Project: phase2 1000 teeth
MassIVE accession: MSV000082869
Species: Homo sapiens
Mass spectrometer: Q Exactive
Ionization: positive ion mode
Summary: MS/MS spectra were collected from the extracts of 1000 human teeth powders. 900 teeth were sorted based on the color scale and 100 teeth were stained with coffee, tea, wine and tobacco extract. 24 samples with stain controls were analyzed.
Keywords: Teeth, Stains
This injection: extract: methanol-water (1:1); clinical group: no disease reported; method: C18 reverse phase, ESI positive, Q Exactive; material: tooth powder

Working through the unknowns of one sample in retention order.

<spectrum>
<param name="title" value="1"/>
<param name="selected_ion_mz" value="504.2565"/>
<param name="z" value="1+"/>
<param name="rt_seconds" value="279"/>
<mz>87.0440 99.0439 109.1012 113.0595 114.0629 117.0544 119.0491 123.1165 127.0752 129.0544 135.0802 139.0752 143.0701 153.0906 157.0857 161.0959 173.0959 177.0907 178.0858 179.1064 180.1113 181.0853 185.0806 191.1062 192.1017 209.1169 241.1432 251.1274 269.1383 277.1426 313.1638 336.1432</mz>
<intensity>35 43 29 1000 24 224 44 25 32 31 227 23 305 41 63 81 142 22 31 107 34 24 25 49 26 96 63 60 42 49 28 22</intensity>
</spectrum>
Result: Ion formula probably C27H38NO8+. Another ion of the same compound would help confirm this.
Peak assignments: 99.0439 C5H7O2+ | 113.0595 C6H9O2+ | 117.0544 C5H9O3+ | 119.0491 C8H7O+ | 135.0802 C9H11O+ | 143.0701 C7H11O3+ | 153.0906 C9H13O2+ | 157.0857 C8H13O3+ | 161.0959 C11H13O+ | 173.0959 C12H13O+ | 179.1064 C11H15O2+ | 191.1062 C12H15O2+ | 209.1169 C12H17O3+ | 241.1432 C13H21O4+ | 251.1274 C14H19O4+ | 269.1383 C14H21O5+ | 277.1426 C16H21O4+

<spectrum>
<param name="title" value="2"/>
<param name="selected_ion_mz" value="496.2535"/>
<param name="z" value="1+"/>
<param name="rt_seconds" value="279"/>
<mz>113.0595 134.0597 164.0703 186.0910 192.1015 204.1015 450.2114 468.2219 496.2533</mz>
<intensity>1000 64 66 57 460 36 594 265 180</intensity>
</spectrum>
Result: Ion formula probably C25H38NO9+.
Peak assignments: 113.0595 C6H9O2+ | 134.0597 C8H8NO+ | 164.0703 C9H10NO2+ | 186.0910 C12H12NO+ | 192.1015 C11H14NO2+ | 450.2114 C23H32NO8+ (C2H6O lost) | 468.2219 C23H34NO9+ (C2H4 lost) | 496.2533 C25H38NO9+ precursor

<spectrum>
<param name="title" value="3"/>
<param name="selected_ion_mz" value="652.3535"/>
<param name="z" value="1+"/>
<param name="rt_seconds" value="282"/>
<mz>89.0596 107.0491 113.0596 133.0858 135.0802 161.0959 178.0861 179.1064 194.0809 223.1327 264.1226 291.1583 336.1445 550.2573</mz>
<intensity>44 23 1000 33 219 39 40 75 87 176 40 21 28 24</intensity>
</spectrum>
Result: Candidate ion formulas, none certain: C30H54NO14+, score 0.61. Under C30H54NO14+: fragment formulas: 264.1226 C14H18NO4+, 223.1327 C13H19O3+, 194.0809 C10H12NO3+, 179.1064 C11H15O2+, 178.0861 C10H12NO2+, 135.0802 C9H11O+, 113.0596 C6H9O2+, 89.0596 C4H9O2+. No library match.

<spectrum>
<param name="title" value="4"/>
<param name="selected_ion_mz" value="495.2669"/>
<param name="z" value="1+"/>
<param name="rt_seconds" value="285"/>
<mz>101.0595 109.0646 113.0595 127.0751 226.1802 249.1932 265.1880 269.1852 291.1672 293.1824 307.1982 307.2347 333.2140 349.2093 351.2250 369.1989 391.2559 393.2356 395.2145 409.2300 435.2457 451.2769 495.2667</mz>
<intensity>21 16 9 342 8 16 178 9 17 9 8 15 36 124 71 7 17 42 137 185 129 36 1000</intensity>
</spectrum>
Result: Ion formula probably C23H40N2NaO8+.
Peak assignments: 101.0595 C5H9O2+ | 109.0646 C7H9O+ | 127.0751 C7H11O2+ | 249.1932 C13H26N2NaO+ | 265.1880 C13H26N2NaO2+ | 291.1672 C14H24N2NaO3+ | 307.2347 C16H32N2NaO2+ (C7H8O6 lost) | 333.2140 C17H30N2NaO3+ (C6H10O5 lost) | 349.2093 C17H30N2NaO4+ (C6H10O4 lost) | 351.2250 C17H32N2NaO4+ (C6H8O4 lost) | 391.2559 C20H36N2NaO4+ (C3H4O4 lost) | 393.2356 C19H34N2NaO5+ (C4H6O3 lost) | 395.2145 C18H32N2NaO6+ (C5H8O2 lost) | 409.2300 C19H34N2NaO6+ (C4H6O2 lost) | 435.2457 C21H36N2NaO6+ (C2H4O2 lost) | 451.2769 C22H40N2NaO6+ (CO2 lost) | 495.2667 C23H40N2NaO8+ precursor

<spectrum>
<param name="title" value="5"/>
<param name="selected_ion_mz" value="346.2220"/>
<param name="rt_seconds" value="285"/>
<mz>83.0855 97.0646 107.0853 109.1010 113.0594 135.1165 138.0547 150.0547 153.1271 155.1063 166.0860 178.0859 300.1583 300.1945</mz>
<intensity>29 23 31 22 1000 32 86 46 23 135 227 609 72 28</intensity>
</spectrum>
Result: Ion formula C17H32NO6+; adduct and structure open. This scan alone may not settle the call.
Peak assignments: 113.0594 C6H9O2+ | 150.0547 C8H8NO2+ (C9H24O4 lost) | 155.1063 C9H15O2+ (C8H17NO4 lost) | 166.0860 C9H12NO2+ (C8H20O4 lost) | 178.0859 C10H12NO2+ (C7H20O4 lost)

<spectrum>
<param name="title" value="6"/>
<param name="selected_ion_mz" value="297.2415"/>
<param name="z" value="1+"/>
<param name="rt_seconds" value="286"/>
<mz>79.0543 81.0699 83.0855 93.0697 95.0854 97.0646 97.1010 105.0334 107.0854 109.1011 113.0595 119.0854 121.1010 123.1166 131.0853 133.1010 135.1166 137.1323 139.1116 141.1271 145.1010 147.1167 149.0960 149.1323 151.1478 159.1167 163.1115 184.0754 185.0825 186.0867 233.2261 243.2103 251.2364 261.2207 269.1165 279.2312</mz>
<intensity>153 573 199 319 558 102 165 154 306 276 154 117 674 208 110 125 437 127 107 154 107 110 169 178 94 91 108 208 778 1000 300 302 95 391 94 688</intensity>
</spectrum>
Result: Ion formula probably C18H33O3+.
Peak assignments: 79.0543 C6H7+ | 81.0699 C6H9+ | 83.0855 C6H11+ | 93.0697 C7H9+ | 95.0854 C7H11+ | 97.0646 C6H9O+ | 97.1010 C7H13+ | 105.0334 C7H5O+ (C11H28O2 lost) | 107.0854 C8H11+ (C10H22O3 lost) | 109.1011 C8H13+ (C10H20O3 lost) | 113.0595 C6H9O2+ (C12H24O lost) | 119.0854 C9H11+ (C9H22O3 lost) | 121.1010 C9H13+ (C9H20O3 lost) | 123.1166 C9H15+ (C9H18O3 lost) | 131.0853 C10H11+ (C8H22O3 lost) | 133.1010 C10H13+ (C8H20O3 lost) | 135.1166 C10H15+ (C8H18O3 lost) | 137.1323 C10H17+ (C8H16O3 lost) | 139.1116 C9H15O+ (C9H18O2 lost) | 141.1271 C9H17O+ (C9H16O2 lost) | 145.1010 C11H13+ (C7H20O3 lost) | 147.1167 C11H15+ (C7H18O3 lost) | 149.0960 C10H13O+ (C8H20O2 lost) | 149.1323 C11H17+ (C7H16O3 lost) | 151.1478 C11H19+ (C7H14O3 lost) | 159.1167 C12H15+ (C6H18O3 lost) | 163.1115 C11H15O+ (C7H18O2 lost) | 233.2261 C17H29+ (CH2O2 + H2O lost) | 243.2103 C18H27+ (3 H2O lost) | 251.2364 C17H31O+ (CH2O2 lost) | 261.2207 C18H29O+ (2 H2O lost) | 279.2312 C18H31O2+ (H2O lost)

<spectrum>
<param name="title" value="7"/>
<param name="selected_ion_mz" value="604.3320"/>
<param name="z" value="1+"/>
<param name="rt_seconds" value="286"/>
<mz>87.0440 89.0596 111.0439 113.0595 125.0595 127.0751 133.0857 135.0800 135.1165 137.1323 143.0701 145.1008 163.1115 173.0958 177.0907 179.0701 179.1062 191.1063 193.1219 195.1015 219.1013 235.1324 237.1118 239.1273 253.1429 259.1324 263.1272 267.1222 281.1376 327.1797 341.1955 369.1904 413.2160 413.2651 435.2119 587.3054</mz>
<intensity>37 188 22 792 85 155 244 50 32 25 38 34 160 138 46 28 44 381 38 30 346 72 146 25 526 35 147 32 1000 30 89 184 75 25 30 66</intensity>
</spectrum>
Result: Ion formula probably C29H50NO12+.
Peak assignments: 89.0596 C4H9O2+ | 113.0595 C6H9O2+ | 125.0595 C7H9O2+ | 127.0751 C7H11O2+ | 133.0857 C6H13O3+ | 135.0800 C9H11O+ | 163.1115 C11H15O+ | 173.0958 C12H13O+ | 177.0907 C11H13O2+ | 179.1062 C11H15O2+ | 191.1063 C12H15O2+ | 219.1013 C13H15O3+ | 235.1324 C14H19O3+ | 237.1118 C13H17O4+ | 253.1429 C14H21O4+ | 263.1272 C15H19O4+ | 281.1376 C15H21O5+ | 341.1955 C18H29O6+ | 369.1904 C19H29O7+ | 413.2160 C21H33O8+ (C8H17NO4 lost) | 587.3054 C29H47O12+ (NH3 lost)

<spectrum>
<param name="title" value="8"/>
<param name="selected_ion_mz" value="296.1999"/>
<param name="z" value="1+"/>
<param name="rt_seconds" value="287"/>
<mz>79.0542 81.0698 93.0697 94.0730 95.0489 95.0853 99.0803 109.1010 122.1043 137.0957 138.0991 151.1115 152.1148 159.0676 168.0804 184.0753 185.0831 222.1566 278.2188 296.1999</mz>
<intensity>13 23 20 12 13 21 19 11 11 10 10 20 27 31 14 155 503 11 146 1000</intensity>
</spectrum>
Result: Candidate ion formulas, none certain: C20H26NO+, score 0.63. Top candidate: [M+H]+ of C20H25NO. Under C20H26NO+: fragment formulas: 184.0753 C12H10NO+, 151.1115 C10H15O+, 95.0853 C7H11+, 81.0698 C6H9+. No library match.

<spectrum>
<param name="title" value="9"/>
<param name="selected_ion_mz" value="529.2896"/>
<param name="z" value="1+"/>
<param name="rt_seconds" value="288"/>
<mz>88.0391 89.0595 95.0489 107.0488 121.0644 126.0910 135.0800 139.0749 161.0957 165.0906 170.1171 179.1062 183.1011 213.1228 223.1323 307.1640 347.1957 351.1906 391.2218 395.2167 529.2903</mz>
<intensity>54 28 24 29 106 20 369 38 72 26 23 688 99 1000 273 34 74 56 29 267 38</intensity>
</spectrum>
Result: Ion C29H41N2O7+, likely [M+H]+ of C29H40N2O7; structure open.
Peak assignments: 88.0391 C3H6NO2+ | 121.0644 C8H9O+ | 135.0800 C9H11O+ | 161.0957 C11H13O+ | 179.1062 C11H15O2+ | 183.1011 C10H15O3+ | 213.1228 C10H17N2O3+ | 223.1323 C13H19O3+ | 347.1957 C19H27N2O4+ (C10H14O3 lost) | 351.1906 C18H27N2O5+ (C11H14O2 lost) | 395.2167 C20H31N2O6+ (C9H10O lost) | 529.2903 C29H41N2O7+ precursor

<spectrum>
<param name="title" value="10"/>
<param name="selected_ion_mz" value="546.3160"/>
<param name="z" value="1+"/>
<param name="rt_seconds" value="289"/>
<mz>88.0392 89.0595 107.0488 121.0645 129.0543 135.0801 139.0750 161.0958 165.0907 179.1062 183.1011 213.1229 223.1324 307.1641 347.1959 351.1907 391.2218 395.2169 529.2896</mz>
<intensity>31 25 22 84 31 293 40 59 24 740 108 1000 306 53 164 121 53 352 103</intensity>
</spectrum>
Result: Ion formula probably C29H44N3O7+.
Peak assignments: 121.0645 C8H9O+ | 135.0801 C9H11O+ | 139.0750 C8H11O2+ | 161.0958 C11H13O+ | 179.1062 C11H15O2+ | 183.1011 C10H15O3+ | 213.1229 C10H17N2O3+ | 223.1324 C13H19O3+ | 307.1641 C16H23N2O4+ | 347.1959 C19H27N2O4+ (C10H17NO3 lost) | 351.1907 C18H27N2O5+ (C11H17NO2 lost) | 391.2218 C21H31N2O5+ (C8H13NO2 lost) | 395.2169 C20H31N2O6+ (C9H13NO lost) | 529.2896 C29H41N2O7+ (NH3 lost)

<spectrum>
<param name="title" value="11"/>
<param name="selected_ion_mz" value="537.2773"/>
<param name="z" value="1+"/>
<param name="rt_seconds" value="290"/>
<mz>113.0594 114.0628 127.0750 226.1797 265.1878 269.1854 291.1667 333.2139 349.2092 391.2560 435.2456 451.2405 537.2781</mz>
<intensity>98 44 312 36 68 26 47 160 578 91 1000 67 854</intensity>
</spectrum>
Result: Ion C25H42N2NaO9+, likely [M+Na]+ of C25H42N2O9; structure open. Likely class: Carboxylic acids and derivatives. This scan alone may not settle the call.
Peak assignments: 113.0594 C6H9O2+ | 127.0750 C7H11O2+ | 265.1878 C13H26N2NaO2+ | 291.1667 C14H24N2NaO3+ | 333.2139 C17H30N2NaO3+ | 349.2092 C17H30N2NaO4+ (C8H12O5 lost) | 391.2560 C20H36N2NaO4+ (C5H6O5 lost) | 435.2456 C21H36N2NaO6+ (C4H6O3 lost) | 451.2405 C21H36N2NaO7+ (C4H6O2 lost) | 537.2781 C25H42N2NaO9+ precursor

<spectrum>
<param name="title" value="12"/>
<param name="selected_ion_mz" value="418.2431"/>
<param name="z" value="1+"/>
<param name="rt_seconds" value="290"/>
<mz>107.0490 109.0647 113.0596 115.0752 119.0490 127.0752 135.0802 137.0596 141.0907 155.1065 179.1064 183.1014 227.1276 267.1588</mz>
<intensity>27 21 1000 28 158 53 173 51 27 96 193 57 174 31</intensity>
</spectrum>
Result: Ion formula probably C20H36NO8+.
Peak assignments: 113.0596 C6H9O2+ | 119.0490 C8H7O+ | 127.0752 C7H11O2+ | 135.0802 C9H11O+ | 137.0596 C8H9O2+ | 155.1065 C9H15O2+ | 179.1064 C11H15O2+ | 183.1014 C10H15O3+ | 227.1276 C12H19O4+ (C8H17NO4 lost)

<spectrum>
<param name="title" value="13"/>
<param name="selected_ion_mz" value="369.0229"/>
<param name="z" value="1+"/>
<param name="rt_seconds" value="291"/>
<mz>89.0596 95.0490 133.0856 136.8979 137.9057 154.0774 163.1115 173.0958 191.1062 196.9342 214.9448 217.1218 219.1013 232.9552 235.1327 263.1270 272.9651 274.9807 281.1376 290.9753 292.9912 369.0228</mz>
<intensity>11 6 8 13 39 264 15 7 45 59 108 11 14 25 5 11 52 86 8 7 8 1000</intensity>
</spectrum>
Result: Likely inorganic or metal-containing ion.

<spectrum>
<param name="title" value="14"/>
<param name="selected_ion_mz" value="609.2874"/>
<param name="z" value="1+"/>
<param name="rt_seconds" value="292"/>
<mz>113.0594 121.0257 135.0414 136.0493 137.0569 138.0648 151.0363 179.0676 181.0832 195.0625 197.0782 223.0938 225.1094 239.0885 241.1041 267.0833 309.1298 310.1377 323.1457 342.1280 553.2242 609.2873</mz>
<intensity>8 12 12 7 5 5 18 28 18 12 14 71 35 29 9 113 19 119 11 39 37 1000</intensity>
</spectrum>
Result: Precursor loses C4H8 to 553.2242. Fragments with one fitting formula: 113.0594 C6H9O2+. Candidate ion formulas, none certain: C29H46NaO12+, score 0.26. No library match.

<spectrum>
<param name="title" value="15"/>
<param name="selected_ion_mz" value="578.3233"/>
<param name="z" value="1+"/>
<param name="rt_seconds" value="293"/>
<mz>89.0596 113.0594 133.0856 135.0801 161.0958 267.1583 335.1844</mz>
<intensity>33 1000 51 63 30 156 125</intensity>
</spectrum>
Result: Candidate ion formulas, none certain: C31H49NO7P+, score 0.74. Top candidate: [M+H]+ of C31H48NO7P. Under C31H49NO7P+: peaks explained: 267.1583 C15H23O4+, 135.0801 C9H11O+, 113.0594 C6H9O2+. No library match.

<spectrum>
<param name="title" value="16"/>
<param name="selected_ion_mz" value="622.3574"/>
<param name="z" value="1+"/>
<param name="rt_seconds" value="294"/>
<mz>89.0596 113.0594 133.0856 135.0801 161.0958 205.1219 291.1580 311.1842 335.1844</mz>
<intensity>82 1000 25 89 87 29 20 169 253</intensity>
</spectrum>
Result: Ion C33H52NO10+, likely [M+NH4]+ of C33H48O10; structure open. Likely class: Benzene and substituted derivatives.
Peak assignments: 89.0596 C4H9O2+ | 113.0594 C6H9O2+ | 135.0801 C9H11O+ | 161.0958 C11H13O+ | 311.1842 C17H27O5+ | 335.1844 C19H27O5+
Possible structures for C33H48O10 [M+NH4]+ (probability): C=C(C)C(=O)OCCOCCOc1ccc(C(C)(C)c2ccc(OCCOCCOCCOCCOCCO)cc2)cc1 (in silico), p=15% | C=C(C)C(=O)OCCOCCOCCOc1ccc(C(C)(C)c2ccc(OCCOCCOCCOCCO)cc2)cc1 (in silico), p=5% | not listed, p=80%
